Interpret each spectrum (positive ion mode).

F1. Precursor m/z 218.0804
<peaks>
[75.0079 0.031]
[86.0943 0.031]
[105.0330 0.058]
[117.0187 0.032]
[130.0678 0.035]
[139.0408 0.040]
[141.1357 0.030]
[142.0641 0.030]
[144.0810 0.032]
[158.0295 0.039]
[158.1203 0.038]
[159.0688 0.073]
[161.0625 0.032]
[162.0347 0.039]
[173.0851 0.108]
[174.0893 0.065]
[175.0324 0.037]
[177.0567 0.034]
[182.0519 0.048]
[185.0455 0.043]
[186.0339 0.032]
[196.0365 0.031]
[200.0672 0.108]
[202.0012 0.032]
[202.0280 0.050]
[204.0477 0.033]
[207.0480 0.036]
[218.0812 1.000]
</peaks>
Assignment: Ion formula C12H12NO3+; adduct and structure open. This scan alone may not settle the call. RT 38 s.

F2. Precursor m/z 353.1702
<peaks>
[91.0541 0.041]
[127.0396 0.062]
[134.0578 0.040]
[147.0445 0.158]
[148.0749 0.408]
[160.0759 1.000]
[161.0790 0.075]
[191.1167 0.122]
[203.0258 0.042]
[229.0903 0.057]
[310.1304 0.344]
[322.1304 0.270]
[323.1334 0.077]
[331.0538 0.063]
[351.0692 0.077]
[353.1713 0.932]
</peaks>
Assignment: Tentatively CNCCc1c[nH]c2ccc(OC3OC(CO)C(O)C(O)C3O)cc12 or a related isomer (C17H24N2O6, [M+H]+). Confidence 0.60. RT 37 s.
Structure candidates for C17H24N2O6 [M+H]+, most likely first: CNCCc1c[nH]c2ccc(OC3OC(CO)C(O)C(O)C3O)cc12: 0.60; CNCCc1c[nH]c2cc(OC3OC(CO)C(O)C(O)C3O)ccc12 (in silico): 0.03; other: 0.37
Peak assignments: 353.1713 precursor; 322.1304 C16H20NO6+ (loss of CH5N); 191.1167 C11H15N2O+; 160.0759 C10H10NO+; 148.0749 C9H10NO+; 147.0445 C9H7O2+; 127.0396 C6H7O3+; 91.0541 C7H7+

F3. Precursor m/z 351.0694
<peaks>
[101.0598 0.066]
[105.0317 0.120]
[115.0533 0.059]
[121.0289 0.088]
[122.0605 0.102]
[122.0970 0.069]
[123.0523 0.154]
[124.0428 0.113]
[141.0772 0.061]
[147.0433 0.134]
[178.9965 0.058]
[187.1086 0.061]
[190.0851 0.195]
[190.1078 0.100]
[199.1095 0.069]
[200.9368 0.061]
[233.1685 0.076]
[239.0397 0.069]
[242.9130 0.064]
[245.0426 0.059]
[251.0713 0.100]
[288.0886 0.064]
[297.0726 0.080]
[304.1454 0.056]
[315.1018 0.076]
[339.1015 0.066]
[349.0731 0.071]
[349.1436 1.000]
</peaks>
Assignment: Small ions: 122.0970 C8H12N+, 122.0605 C7H8NO+. Formula: undetermined. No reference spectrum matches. RT 49 s.

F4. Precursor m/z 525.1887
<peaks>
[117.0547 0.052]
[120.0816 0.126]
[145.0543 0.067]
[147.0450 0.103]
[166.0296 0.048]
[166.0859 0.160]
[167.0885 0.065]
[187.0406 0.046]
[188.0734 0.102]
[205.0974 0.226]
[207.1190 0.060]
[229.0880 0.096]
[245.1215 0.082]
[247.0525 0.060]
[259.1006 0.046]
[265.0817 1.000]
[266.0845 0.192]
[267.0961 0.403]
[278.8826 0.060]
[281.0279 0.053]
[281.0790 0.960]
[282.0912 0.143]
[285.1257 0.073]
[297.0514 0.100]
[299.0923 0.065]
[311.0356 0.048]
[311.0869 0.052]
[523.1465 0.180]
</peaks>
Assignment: Small ions: 120.0816 C8H10N+, 117.0547 C5H9O3+. Formula: undetermined. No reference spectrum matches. RT 48 s.

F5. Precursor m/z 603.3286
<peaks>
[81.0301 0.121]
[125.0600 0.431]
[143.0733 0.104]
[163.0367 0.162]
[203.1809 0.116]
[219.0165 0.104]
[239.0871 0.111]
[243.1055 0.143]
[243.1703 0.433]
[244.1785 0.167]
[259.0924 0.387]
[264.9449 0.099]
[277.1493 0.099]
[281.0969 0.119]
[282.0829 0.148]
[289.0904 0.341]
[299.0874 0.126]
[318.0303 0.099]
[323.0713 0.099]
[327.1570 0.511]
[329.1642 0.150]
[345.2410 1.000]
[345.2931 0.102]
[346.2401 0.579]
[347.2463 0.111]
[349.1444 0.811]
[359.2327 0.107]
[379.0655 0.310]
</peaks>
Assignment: Small ions: 125.0600 C7H9O2+. Formula: undetermined. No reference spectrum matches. RT 40 s.

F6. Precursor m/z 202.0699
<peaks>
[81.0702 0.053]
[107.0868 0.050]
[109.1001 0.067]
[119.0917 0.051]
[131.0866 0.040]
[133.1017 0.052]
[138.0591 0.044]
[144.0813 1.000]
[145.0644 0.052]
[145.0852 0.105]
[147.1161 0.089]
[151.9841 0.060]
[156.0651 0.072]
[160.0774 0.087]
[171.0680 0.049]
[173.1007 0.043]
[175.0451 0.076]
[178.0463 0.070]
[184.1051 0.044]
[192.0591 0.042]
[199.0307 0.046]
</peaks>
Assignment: Tentative composition C8H12NO5+. This scan alone may not settle the call. Much of the strong signal is not assigned to this ion. RT 51 s.

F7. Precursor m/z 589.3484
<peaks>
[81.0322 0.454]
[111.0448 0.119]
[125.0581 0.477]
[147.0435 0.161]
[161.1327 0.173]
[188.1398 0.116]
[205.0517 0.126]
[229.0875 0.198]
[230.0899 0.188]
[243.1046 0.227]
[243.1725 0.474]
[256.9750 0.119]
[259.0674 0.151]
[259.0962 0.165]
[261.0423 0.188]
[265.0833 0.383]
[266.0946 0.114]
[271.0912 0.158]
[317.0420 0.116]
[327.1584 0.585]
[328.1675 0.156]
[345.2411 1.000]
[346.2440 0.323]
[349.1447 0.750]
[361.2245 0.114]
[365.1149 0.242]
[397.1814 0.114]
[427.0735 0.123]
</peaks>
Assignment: Small ions: 161.1327 C12H17+, 111.0448 C6H7O2+. Formula: undetermined. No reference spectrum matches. RT 50 s.

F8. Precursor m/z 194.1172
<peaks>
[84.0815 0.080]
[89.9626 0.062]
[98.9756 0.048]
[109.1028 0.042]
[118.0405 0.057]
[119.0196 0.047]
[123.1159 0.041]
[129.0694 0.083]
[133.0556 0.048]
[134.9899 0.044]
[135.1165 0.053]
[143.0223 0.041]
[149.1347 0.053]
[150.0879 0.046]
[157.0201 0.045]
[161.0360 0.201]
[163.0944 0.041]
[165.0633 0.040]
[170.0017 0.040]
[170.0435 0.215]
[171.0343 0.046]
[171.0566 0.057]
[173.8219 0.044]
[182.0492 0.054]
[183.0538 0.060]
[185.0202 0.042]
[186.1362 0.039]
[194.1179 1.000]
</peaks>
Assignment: Tentative composition C11H16NO2+. RT 43 s.

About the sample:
Source: Citrus sinensis
Acquired on: maXis 4G
Preparation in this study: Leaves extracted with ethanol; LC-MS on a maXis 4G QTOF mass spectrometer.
Method: maXis 4G LC-MS
Material: leaf
Extract: ethanol
Title: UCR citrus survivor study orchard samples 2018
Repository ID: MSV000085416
